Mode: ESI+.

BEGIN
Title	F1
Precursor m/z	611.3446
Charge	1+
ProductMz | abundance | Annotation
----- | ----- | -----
70.066 | 6 | C4H8N+
86.096 | 7 | C5H12N+
98.060 | 5 | C5H8NO+
124.076 | 12 | C7H10NO+
126.092 | 5 | C7H12NO+
142.086 | 16 | C7H12NO2+
166.087 | 23 | C9H12NO2+
180.102 | 13 | C10H14NO2+
345.182 | 100 | C19H25N2O4+
346.184 | 6 | 
466.473 | 5 | 
470.266 | 40 | C26H36N3O5+
486.261 | 21 | C26H36N3O6+
611.342 | 28 | C33H47N4O7+ precursor
END
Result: Likely formula C33H46N4O7 ([M+H]+, ion C33H47N4O7+). Class: Tetrapyrroles and derivatives. Observed at 3.5 min.
Possible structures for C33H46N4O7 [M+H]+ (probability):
- CCC1C(C=C2NC(Cc3[nH]c(CC4NC(=O)C(C(C)O)=C4C)c(C)c3CCC(=O)O)=C(CCC(=O)O)C2C)NC(=O)C1C: 9%
- CCC1C(CC2=NC(Cc3[nH]c(CC4NC(=O)C(CCO)=C4C)c(C)c3CCC(=O)O)C(CCC(=O)O)=C2C)NC(=O)C1C (in silico): 7%
- CCC1=C(C)C(Cc2[nH]c(Cc3[nH]c(CC4NC(=O)C(C)C4CCO)c(C)c3CCC(=O)O)c(CCC(=O)O)c2C)NC1=O (in silico): 4%
- something else: 80%

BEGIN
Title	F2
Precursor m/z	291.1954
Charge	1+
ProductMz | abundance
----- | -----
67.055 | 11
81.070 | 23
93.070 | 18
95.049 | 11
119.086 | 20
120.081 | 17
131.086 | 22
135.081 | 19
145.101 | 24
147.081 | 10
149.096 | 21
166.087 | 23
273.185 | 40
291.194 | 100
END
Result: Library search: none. No formula scored well. Mass differences fit H2O to 273.185. By mass alone: 145.101 C11H13+, 131.086 C10H11+, 119.086 C9H11+, 95.049 C6H7O+, 93.070 C7H9+, 81.070 C6H9+, 67.055 C5H7+. Observed at 3.4 min.

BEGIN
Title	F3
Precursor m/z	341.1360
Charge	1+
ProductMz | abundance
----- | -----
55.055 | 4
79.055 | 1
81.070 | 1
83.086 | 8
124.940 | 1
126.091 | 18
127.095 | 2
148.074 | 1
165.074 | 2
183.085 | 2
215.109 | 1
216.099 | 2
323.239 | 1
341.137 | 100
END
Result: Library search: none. No formula scored well. By mass alone: 83.086 C6H11+, 81.070 C6H9+, 79.055 C6H7+, 55.055 C4H7+. Observed at 3.4 min.

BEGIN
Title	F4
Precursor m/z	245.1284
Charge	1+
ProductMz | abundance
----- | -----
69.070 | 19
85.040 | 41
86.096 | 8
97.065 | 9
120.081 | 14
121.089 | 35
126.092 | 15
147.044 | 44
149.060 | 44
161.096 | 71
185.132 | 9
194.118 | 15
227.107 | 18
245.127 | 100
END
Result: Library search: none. Ranked ion formulas (unconfirmed): C14H17N2O2+ (92% of fragment height). If C14H17N2O2+: assigned ions: 161.096 C11H13O+, 149.060 C9H9O2+, 147.044 C9H7O2+, 126.092 C7H12NO+, 120.081 C8H10N+, 97.065 C6H9O+, 86.096 C5H12N+, 85.040 C3H5N2O+, 69.070 C5H9+. Observed at 3.4 min.

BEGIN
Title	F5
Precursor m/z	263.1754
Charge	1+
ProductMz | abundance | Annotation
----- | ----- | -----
55.055 | 7 | C4H7+
70.066 | 3 | 
83.086 | 16 | C6H11+
96.081 | 100 | C6H10N+
97.085 | 3 | 
120.081 | 4 | 
121.102 | 1 | 
126.091 | 29 | C7H12NO+
138.092 | 89 | C8H12NO+
139.095 | 4 | 
203.107 | 7 | C13H15O2+ (loss of C2H8N2)
221.165 | 25 | C13H21N2O+ (loss of C2H2O)
245.118 | 4 | 
263.176 | 33 | C15H23N2O2+ precursor
END
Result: Best ion formula, uncertain: C15H23N2O2+. Observed at 3.5 min.

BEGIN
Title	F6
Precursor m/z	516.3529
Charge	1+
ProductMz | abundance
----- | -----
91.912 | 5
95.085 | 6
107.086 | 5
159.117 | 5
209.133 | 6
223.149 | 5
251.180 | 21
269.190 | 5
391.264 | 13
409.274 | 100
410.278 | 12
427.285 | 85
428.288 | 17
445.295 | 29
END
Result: Likely formula C27H46O8 ([M+NH4]+, ion C27H50NO8+). Observed at 3.4 min.

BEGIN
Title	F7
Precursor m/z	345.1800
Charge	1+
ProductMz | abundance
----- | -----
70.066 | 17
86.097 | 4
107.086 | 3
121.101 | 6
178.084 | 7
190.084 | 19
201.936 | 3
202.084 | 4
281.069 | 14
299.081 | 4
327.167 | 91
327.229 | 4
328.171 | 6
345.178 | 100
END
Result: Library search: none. No formula scored well. By mass alone: 121.101 C9H13+, 70.066 C4H8N+. Often a marker: 70.066 (proline immonium); isomers are possible. Observed at 3.3 min.

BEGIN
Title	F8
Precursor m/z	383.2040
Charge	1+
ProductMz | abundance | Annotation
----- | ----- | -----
63.959 | 2 | 
83.086 | 3 | C6H11+
85.065 | 3 | C5H9O+
91.913 | 3 | 
109.102 | 3 | 
121.065 | 3 | C8H9O+
131.086 | 4 | C10H11+
176.101 | 3 | 
180.102 | 15 | 
197.133 | 3 | C15H17+
226.046 | 57 | 
311.200 | 4 | 
365.193 | 4 | C18H30NaO6+ (loss of H2O)
383.205 | 100 | C18H32NaO7+ precursor
END
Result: Best ion formula, uncertain: C18H32NaO7+. This scan alone may not settle the call. Observed at 3.3 min.

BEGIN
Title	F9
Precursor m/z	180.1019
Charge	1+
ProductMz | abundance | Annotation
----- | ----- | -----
56.965 | 18 | 
97.991 | 8 | 
110.096 | 2 | C7H12N+ (loss of C3H2O2)
113.964 | 2 | 
116.002 | 6 | 
116.972 | 4 | 
120.081 | 14 | C8H10N+ (loss of C2H4O2)
121.089 | 7 | C8H11N+•
134.097 | 2 | C9H12N+ (loss of CH2O2)
136.112 | 3 | C9H14N+ (loss of CO2)
138.091 | 12 | C8H12NO+ (loss of C2H2O)
139.988 | 2 | 
162.092 | 7 | C10H12NO+ (loss of H2O)
180.102 | 100 | C10H14NO2+ precursor
END
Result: Ion formula C10H14NO2+; adduct and structure open. Observed at 3.4 min.

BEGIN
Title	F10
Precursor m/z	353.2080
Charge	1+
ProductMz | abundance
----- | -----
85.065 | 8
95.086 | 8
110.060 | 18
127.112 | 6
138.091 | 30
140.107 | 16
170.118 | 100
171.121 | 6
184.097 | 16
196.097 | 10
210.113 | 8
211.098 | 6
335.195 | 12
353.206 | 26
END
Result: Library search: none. Ranked ion formulas (unconfirmed): C18H29N2O5+ (96% of fragment height). If right, neutral C18H28N2O5, [M+H]+. If C18H29N2O5+: fragment formulas: 335.195 C18H27N2O4+, 211.098 C11H15O4+, 210.113 C11H16NO3+, 196.097 C10H14NO3+, 184.097 C9H14NO3+, 170.118 C9H16NO2+, 140.107 C8H14NO+, 138.091 C8H12NO+, 127.112 C8H15O+, 110.060 C6H8NO+, 95.086 C7H11+, 85.065 C5H9O+. Observed at 3.3 min.

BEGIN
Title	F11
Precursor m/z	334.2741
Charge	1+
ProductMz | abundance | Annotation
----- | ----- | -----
58.066 | 14 | C3H8N+
91.054 | 47 | C7H7+
95.085 | 1 | 
105.070 | 2 | 
107.086 | 2 | 
119.086 | 2 | 
126.091 | 2 | 
133.101 | 2 | 
166.086 | 2 | 
210.113 | 64 | 
226.216 | 9 | C14H28NO+
242.212 | 21 | C14H28NO2+ (loss of C7H8)
243.214 | 1 | 
334.274 | 100 | C21H36NO2+ precursor
END
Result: Likely formula C21H36NO2 ([M]+, ion C21H36NO2+). Observed at 3.4 min.
Possible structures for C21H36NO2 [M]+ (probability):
- C[N+](C)(CCCCCCCCCCCC(=O)O)Cc1ccccc1 (in silico): 22%
- something else: 78%

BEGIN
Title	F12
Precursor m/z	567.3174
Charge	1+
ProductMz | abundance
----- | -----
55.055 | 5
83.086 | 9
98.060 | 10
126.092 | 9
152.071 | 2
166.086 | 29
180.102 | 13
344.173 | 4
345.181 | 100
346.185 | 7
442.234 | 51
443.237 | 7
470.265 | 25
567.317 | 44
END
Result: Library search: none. No formula scored well. By mass alone: 126.092 C7H12NO+, 83.086 C6H11+, 55.055 C4H7+. Observed at 3.5 min.

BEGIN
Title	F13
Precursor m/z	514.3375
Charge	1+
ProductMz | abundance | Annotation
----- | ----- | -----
127.076 | 19 | C7H11O2+
197.133 | 6 | C15H17+
225.164 | 7 | C17H21+
253.196 | 7 | C19H25+
279.210 | 75 | C21H27+
297.221 | 100 | 
297.253 | 7 | 
298.226 | 6 | 
407.256 | 14 | 
425.268 | 57 | C27H37O4+ (loss of H11NO4)
426.275 | 7 | 
443.280 | 97 | C27H39O5+ (loss of H9NO3)
444.284 | 9 | 
461.292 | 10 | C27H41O6+ (loss of 2 H2O + NH3)
END
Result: Likely formula C27H44O8 ([M+NH4]+, ion C27H48NO8+). Observed at 3.6 min.

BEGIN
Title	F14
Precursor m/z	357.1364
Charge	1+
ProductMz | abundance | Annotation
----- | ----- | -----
91.911 | 8 | 
97.065 | 9 | C6H9O+
121.101 | 30 | C9H13+
126.092 | 22 | 
147.081 | 7 | C10H11O+
167.107 | 10 | C10H15O2+
171.117 | 10 | C13H15+
211.148 | 24 | C16H19+
213.164 | 7 | C16H21+
229.159 | 100 | C16H21O+
230.161 | 7 | 
232.094 | 8 | 
257.154 | 10 | C17H21O2+ (loss of H4O4S)
357.137 | 39 | C17H25O6S+ precursor
END
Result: Best ion formula, uncertain: C17H25O6S+. Observed at 3.4 min.

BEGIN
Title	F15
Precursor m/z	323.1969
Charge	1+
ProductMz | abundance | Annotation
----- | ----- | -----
95.086 | 3 | 
108.081 | 62 | C7H10N+
109.084 | 1 | 
122.096 | 1 | 
138.092 | 2 | 
150.091 | 5 | C9H12NO+
156.102 | 11 | C8H14NO2+
166.087 | 5 | C9H12NO2+
168.102 | 100 | C9H14NO2+
169.105 | 4 | 
180.102 | 21 | C10H14NO2+
182.118 | 3 | 
245.165 | 2 | 
305.182 | 4 | 
END
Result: Best ion formula, uncertain: C17H27N2O4+. Observed at 3.4 min.

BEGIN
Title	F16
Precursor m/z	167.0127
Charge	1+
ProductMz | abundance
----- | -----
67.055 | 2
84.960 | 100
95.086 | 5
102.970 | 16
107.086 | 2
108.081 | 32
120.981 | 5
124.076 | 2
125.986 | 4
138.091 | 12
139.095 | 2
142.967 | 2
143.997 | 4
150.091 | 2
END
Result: Probably not a sample metabolite as such: calcium adduct ion, CaC5H7N2O2+. This scan alone may not settle the call. Observed at 3.4 min.

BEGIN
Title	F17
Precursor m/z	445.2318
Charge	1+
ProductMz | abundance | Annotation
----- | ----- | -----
72.081 | 59 | C4H10N+
89.060 | 6 | 
137.060 | 47 | C8H9O2+
152.071 | 6 | C8H10NO2+
179.070 | 15 | C10H11O3+
249.160 | 5 | C14H21N2O2+
250.144 | 100 | C14H20NO3+
251.147 | 8 | 
267.170 | 79 | C14H23N2O3+
268.173 | 7 | 
301.154 | 21 | C17H21N2O3+
302.157 | 8 | 
427.286 | 7 | 
445.234 | 24 | C24H33N2O6+ precursor
END
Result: Tentatively JBIR-94, COc1cc(CCC(=O)NCCCCNC(=O)CCc2ccc(O)c(OC)c2)ccc1O (C24H32N2O6, [M+H]+). Class: Phenols. Observed at 3.4 min.
Possible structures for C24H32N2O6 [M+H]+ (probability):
- JBIR-94, COc1cc(CCC(=O)NCCCCNC(=O)CCc2ccc(O)c(OC)c2)ccc1O: 68%
- something else: 32%

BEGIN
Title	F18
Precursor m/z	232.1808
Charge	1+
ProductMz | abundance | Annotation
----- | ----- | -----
81.070 | 5 | C6H9+
84.960 | 5 | 
95.061 | 20 | C5H7N2+
105.070 | 8 | C8H9+
119.085 | 7 | C9H11+
131.086 | 7 | C10H11+
138.128 | 5 | C9H16N+ (loss of C5H6N2)
145.101 | 6 | C11H13+ (loss of C3H9N3)
150.128 | 9 | C10H16N+ (loss of C4H6N2)
173.096 | 4 | 
187.112 | 9 | 
187.148 | 14 | 
188.143 | 5 | C13H18N+ (loss of CH4N2)
232.181 | 100 | C14H22N3+ precursor
END
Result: Best ion formula, uncertain: C14H22N3+. Observed at 3.5 min.

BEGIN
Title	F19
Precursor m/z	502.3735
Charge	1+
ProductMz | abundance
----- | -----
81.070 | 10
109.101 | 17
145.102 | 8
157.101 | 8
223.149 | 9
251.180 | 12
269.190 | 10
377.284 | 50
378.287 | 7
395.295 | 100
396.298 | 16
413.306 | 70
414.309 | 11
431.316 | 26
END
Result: Likely formula C27H48O7 ([M+NH4]+, ion C27H52NO7+). Observed at 3.4 min.

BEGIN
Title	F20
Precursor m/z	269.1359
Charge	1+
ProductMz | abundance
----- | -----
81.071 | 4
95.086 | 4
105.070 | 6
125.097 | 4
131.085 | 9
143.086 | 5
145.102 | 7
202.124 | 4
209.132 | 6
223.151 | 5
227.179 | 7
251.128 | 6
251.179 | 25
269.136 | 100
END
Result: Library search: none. No formula scored well. By mass alone: 145.102 C11H13+, 143.086 C11H11+, 131.085 C10H11+, 125.097 C8H13O+, 105.070 C8H9+, 95.086 C7H11+, 81.071 C6H9+. Observed at 3.4 min.

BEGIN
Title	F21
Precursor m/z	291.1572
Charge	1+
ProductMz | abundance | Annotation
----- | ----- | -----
55.055 | 12 | C4H7+
81.070 | 12 | C6H9+
83.086 | 59 | C6H11+
93.070 | 23 | C7H9+
95.086 | 12 | C7H11+
107.086 | 12 | C8H11+
119.086 | 23 | C9H11+
126.091 | 85 | 
166.087 | 53 | 
227.143 | 89 | C16H19O+ (loss of CH2O2 + H2O)
245.153 | 66 | C16H21O2+ (loss of CH2O2)
273.108 | 13 | 
273.185 | 30 | 
291.160 | 100 | C17H23O4+ precursor
END
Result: Best ion formula, uncertain: C17H23O4+. Observed at 3.3 min.

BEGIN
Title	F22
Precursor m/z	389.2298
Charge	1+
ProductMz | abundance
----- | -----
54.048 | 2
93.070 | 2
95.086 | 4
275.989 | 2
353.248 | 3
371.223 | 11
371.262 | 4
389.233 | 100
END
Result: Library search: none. No formula scored well. By mass alone: 95.086 C7H11+, 93.070 C7H9+. Observed at 3.4 min.

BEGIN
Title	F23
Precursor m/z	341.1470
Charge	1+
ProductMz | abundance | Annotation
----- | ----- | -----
55.055 | 6 | C4H7+
81.070 | 2 | 
83.086 | 16 | C6H11+
93.070 | 3 | C7H9+
95.086 | 3 | C7H11+
126.091 | 49 | C7H12NO+
127.095 | 3 | 
137.060 | 2 | 
163.113 | 2 | C11H15O+
182.081 | 3 | C9H12NO3+
213.163 | 2 | C16H21+
217.071 | 59 | C10H12NNaO3+•
341.147 | 100 | C17H22N2NaO4+ precursor
END
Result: Best ion formula, uncertain: C17H22N2NaO4+. This scan alone may not settle the call. Observed at 3.5 min.

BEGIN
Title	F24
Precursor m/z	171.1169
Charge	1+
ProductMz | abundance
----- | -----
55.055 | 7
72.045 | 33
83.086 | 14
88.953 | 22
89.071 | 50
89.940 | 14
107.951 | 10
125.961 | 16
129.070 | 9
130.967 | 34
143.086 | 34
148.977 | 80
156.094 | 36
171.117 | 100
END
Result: Ion formula C13H15+; adduct and structure open. Possibly formed in the source. Observed at 3.6 min.

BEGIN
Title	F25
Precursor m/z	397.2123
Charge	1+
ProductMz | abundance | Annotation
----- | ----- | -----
81.070 | 2 | 
83.086 | 4 | C6H11+
91.911 | 3 | 
107.086 | 3 | 
113.097 | 2 | 
120.081 | 3 | 
126.092 | 14 | C7H12NO+
133.101 | 2 | 
150.092 | 3 | 
157.102 | 2 | 
161.811 | 2 | 
272.128 | 100 | C16H18NO3+
273.130 | 10 | 
379.258 | 3 | 
END
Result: Best ion formula, uncertain: C23H29N2O4+. Observed at 3.3 min.

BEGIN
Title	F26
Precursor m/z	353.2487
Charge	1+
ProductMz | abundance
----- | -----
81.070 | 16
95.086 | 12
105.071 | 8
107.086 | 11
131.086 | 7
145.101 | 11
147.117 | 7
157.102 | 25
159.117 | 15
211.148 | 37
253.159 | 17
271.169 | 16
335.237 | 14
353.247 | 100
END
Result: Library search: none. No formula scored well. Mass differences fit H2O to 335.237. By mass alone: 159.117 C12H15+, 157.102 C12H13+, 147.117 C11H15+, 145.101 C11H13+, 131.086 C10H11+, 107.086 C8H11+, 105.071 C8H9+, 95.086 C7H11+, 81.070 C6H9+. Observed at 3.6 min.

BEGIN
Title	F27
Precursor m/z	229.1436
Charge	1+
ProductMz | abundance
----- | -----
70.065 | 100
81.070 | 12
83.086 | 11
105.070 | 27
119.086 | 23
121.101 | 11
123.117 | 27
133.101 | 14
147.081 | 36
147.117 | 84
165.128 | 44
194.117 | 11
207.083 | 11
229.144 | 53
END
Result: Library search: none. No formula scored well. Mass differences fit CH2O2 + H2O to 165.128, C6H10O4 to 83.086. By mass alone: 165.128 C11H17O+, 123.117 C9H15+, 121.101 C9H13+, 83.086 C6H11+, 81.070 C6H9+, 70.065 C4H8N+. Often a marker: 70.065 (proline immonium); isomers are possible. Observed at 3.3 min.

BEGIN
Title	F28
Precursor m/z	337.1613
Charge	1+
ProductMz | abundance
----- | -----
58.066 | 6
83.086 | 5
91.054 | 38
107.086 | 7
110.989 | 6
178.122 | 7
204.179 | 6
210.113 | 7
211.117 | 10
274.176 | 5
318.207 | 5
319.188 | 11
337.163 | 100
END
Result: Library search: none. Ranked ion formulas (unconfirmed): C13H25N2O8+ (64% of fragment height). By mass alone: 107.086 C8H11+, 91.054 C7H7+, 83.086 C6H11+, 58.066 C3H8N+. Often a marker: 91.054 (benzyl or tropylium); isomers are possible. Observed at 3.5 min.

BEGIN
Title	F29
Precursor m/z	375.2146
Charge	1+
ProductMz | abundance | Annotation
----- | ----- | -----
91.055 | 7 | C7H7+
95.086 | 7 | C7H11+
119.086 | 6 | C9H11+
171.118 | 5 | C13H15+
211.149 | 5 | 
229.159 | 32 | C16H21O+
230.163 | 15 | 
275.163 | 30 | 
276.168 | 6 | 
339.233 | 7 | 
357.205 | 100 | C20H30NaO4+ (loss of H2O)
357.247 | 6 | 
358.207 | 5 | 
375.215 | 35 | C20H32NaO5+ precursor
END
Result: Likely formula C20H32O5 ([M+Na]+, ion C20H32NaO5+). Class: Prenol lipids. Observed at 3.5 min.
Possible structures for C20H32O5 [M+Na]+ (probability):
- PGI2, CCCCCC(O)C=CC1C(O)CC2OC(=CCCCC(=O)O)CC21: 26%
- Cystodienoic acid, CC(=CC(=O)O)CCC1C(C(C)(C)O)CCC1(C)CC=C(C)C(=O)O: 6%
- Prostaglandin E2, CCCCCC(O)C=CC1C(O)CC(=O)C1CC=CCCCC(=O)O: 5%
- something else: 63%

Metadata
Organism: Rattus norvegicus
Instrument: Q Exactive
Preparation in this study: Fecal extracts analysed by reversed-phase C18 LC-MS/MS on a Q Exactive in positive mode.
Run details: setting: chronic disruption of rhythms; treatment: prebiotic diet; material: feces
Project: ONR Primary - Rat - fecal
Keywords: ONR, Stool, metabolomics, sleep, GNPS
